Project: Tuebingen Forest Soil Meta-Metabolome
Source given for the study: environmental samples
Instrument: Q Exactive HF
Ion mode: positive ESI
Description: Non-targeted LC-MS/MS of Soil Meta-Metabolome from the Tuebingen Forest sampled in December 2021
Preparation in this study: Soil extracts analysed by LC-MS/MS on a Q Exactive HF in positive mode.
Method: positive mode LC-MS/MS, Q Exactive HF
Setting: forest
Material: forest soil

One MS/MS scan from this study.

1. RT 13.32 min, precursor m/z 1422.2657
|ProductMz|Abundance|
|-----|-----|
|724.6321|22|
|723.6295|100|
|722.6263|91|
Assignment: Composition C84H170N2NaO12+; not identified further. Another ion of the same compound would help confirm this. Some main peaks are unassigned, so the spectrum may be mixed.
